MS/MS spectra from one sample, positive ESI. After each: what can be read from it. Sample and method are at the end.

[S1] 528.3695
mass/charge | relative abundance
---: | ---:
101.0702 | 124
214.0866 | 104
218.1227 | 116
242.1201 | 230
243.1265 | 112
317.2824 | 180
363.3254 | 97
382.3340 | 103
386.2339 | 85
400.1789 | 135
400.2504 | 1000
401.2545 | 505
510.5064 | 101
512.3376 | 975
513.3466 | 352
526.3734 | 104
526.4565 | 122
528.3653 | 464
Best ion formula, uncertain: C32H50NO5+. Elutes at 11.5 min.

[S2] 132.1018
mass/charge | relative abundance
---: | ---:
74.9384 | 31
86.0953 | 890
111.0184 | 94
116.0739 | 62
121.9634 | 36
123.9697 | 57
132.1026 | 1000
The ion is C6H14NO2+. This scan alone may not settle the call. Elutes at 11.6 min.

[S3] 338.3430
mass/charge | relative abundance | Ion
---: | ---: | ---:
81.0684 | 14 | 
83.0831 | 35 | 
95.0842 | 22 | 
97.0996 | 26 | 
109.1005 | 15 | C8H13+
111.1162 | 18 | C8H15+
114.0906 | 14 | C6H12NO+
125.0971 | 16 | 
135.1163 | 28 | C10H15+
142.1234 | 16 | C8H16NO+
149.1321 | 15 | C11H17+
163.1488 | 14 | C12H19+
170.1540 | 15 | C10H20NO+
254.2524 | 14 | 
303.3065 | 37 | 
321.3155 | 126 | C22H41O+ (loss of NH3)
322.3227 | 24 | 
338.3425 | 1000 | C22H44NO+ (precursor)
A weak lead: FA 22:1 amide, C22H43NO, [M+H]+. Elutes at 11.6 min.

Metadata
Species: Mus musculus
Instrument: maXis
Preparation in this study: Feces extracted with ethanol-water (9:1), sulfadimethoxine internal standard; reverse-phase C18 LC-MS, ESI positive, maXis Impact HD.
Treatment: normal chow diet
Method: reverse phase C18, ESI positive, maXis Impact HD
Strain: C57Bl/6
Material: feces
Extract: ethanol-water (9:1)
Genotype: Iga knockout
Antibiotics: none
Health: no IgA
Time: 6 months
Title: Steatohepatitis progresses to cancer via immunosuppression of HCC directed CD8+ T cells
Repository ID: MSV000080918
